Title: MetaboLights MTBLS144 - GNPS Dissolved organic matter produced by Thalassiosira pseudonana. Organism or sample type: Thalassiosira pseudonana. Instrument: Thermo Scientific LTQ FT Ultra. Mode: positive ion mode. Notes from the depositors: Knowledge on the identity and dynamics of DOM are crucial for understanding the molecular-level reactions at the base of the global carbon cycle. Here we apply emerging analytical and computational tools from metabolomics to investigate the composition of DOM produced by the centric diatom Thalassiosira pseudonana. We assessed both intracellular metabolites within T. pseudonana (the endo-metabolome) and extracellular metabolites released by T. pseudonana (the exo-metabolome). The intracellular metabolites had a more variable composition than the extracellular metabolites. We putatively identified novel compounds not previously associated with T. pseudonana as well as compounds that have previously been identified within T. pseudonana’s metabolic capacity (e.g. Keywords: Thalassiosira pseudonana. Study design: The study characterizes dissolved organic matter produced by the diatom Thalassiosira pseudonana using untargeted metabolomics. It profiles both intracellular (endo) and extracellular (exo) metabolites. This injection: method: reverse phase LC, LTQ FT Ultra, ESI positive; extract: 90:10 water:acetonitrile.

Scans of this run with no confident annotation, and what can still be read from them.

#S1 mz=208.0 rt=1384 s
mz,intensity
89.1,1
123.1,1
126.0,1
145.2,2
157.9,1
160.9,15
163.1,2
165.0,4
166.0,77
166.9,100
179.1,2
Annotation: Likely inorganic or metal-containing ion. This scan alone may not settle the call. (p = 0.78)

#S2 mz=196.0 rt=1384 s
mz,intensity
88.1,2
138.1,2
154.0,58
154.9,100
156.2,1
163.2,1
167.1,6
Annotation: Likely inorganic or metal-containing ion. This scan alone may not settle the call. (p = 0.78)

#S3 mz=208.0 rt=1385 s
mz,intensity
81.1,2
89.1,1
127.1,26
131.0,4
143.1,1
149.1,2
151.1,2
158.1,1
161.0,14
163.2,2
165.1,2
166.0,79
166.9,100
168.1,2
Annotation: Likely inorganic or metal-containing ion. (p = 0.80)

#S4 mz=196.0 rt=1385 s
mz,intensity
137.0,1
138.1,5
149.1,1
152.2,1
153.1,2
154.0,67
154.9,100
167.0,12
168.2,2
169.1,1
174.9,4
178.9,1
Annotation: Likely inorganic or metal-containing ion. (p = 0.65)

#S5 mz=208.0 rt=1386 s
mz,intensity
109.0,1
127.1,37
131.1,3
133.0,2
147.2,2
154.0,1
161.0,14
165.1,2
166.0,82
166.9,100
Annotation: Likely inorganic or metal-containing ion. This scan alone may not settle the call. (p = 0.78)

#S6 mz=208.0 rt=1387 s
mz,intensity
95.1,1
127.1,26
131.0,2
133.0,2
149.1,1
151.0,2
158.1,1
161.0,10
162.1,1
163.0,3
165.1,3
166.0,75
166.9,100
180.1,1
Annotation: Likely inorganic or metal-containing ion. This scan alone may not settle the call. (p = 0.78)

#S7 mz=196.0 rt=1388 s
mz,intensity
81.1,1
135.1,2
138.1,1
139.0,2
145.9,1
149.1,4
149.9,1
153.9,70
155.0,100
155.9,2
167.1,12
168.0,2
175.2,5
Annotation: Likely inorganic or metal-containing ion. This scan alone may not settle the call. (p = 0.77)

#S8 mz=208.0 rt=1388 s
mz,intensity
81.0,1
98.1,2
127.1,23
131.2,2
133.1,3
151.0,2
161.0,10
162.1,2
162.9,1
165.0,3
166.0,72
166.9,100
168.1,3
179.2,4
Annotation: Likely inorganic or metal-containing ion. This scan alone may not settle the call. (p = 0.78)

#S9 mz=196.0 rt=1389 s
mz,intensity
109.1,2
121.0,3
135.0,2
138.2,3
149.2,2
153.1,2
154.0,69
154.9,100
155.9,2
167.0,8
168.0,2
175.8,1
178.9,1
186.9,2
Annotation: Likely inorganic or metal-containing ion. This scan alone may not settle the call. (p = 0.78)

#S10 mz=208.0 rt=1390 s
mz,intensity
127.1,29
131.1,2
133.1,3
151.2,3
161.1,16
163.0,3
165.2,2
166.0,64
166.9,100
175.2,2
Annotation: Likely inorganic or metal-containing ion. This scan alone may not settle the call. (p = 0.78)

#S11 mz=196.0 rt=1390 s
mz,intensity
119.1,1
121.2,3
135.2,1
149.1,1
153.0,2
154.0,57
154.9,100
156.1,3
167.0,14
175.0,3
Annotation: Likely inorganic or metal-containing ion. This scan alone may not settle the call. (p = 0.78)

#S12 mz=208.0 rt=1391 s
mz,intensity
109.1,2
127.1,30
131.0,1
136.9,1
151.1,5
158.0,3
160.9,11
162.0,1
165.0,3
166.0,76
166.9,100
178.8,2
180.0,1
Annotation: Likely inorganic or metal-containing ion. This scan alone may not settle the call. (p = 0.76)

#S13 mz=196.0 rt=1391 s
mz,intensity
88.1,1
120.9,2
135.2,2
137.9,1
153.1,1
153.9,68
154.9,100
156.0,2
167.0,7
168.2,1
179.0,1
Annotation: Likely inorganic or metal-containing ion. (p = 0.80)

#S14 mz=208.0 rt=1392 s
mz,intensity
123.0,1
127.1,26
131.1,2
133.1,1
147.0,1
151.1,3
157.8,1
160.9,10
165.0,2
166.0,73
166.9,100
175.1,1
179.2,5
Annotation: Likely inorganic or metal-containing ion. (p = 0.80)

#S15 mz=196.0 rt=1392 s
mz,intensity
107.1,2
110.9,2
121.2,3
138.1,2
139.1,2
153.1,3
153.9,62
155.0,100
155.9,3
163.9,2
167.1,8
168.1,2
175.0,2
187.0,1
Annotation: Likely inorganic or metal-containing ion. This scan alone may not settle the call. (p = 0.78)

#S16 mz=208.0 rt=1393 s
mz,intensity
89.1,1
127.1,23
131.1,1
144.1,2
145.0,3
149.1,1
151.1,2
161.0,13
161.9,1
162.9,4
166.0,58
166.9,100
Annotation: Likely inorganic or metal-containing ion. This scan alone may not settle the call. (p = 0.78)

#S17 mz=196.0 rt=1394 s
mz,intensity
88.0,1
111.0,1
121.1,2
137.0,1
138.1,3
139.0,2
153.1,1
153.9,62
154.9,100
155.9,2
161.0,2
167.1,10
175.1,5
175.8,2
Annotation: Likely inorganic or metal-containing ion. This scan alone may not settle the call. (p = 0.78)

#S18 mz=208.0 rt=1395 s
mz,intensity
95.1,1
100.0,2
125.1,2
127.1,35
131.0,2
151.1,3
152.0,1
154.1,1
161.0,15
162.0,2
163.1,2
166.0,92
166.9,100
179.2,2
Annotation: Likely inorganic or metal-containing ion. This scan alone may not settle the call. (p = 0.58)

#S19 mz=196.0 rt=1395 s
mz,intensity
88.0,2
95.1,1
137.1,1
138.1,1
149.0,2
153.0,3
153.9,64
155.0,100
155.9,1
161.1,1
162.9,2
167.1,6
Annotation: Likely inorganic or metal-containing ion. This scan alone may not settle the call. (p = 0.77)

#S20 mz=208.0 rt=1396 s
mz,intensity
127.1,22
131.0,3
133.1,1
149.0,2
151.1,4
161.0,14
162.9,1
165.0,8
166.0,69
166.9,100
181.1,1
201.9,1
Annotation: Likely inorganic or metal-containing ion. This scan alone may not settle the call. (p = 0.78)

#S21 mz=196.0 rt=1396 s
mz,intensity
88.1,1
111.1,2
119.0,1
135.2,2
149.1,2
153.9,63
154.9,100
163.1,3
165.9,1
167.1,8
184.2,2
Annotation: Likely inorganic or metal-containing ion. This scan alone may not settle the call. (p = 0.78)

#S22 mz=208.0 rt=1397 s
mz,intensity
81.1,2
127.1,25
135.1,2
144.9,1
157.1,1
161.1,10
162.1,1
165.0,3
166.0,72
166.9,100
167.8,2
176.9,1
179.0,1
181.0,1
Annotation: Likely inorganic or metal-containing ion. This scan alone may not settle the call. (p = 0.76)

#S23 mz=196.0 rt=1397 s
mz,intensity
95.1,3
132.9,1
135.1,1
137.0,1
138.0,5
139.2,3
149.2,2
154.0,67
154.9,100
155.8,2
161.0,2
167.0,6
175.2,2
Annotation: Likely inorganic or metal-containing ion. (p = 0.80)

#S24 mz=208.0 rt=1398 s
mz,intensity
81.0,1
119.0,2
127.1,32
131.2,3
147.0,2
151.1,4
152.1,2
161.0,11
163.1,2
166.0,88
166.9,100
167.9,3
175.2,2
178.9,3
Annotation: Likely inorganic or metal-containing ion. (p = 0.80)

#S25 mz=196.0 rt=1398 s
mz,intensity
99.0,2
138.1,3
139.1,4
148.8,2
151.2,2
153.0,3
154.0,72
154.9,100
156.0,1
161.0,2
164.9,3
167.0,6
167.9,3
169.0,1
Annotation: Likely inorganic or metal-containing ion. This scan alone may not settle the call. (p = 0.78)

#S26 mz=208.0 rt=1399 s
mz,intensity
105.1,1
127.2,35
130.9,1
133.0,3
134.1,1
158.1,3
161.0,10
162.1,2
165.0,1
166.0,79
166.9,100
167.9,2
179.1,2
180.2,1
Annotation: Likely inorganic or metal-containing ion. This scan alone may not settle the call. (p = 0.78)

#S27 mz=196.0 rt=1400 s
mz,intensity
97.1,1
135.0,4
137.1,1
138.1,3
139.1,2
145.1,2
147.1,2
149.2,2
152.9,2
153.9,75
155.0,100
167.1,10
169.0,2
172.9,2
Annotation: Likely inorganic or metal-containing ion. This scan alone may not settle the call. (p = 0.78)

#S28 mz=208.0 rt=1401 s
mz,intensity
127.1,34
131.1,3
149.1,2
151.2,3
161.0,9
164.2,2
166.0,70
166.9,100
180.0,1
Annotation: Likely inorganic or metal-containing ion. This scan alone may not settle the call. (p = 0.78)

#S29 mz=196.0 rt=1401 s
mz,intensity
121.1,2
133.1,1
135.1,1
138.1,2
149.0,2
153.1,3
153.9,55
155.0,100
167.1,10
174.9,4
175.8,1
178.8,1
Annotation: Likely inorganic or metal-containing ion. This scan alone may not settle the call. (p = 0.78)
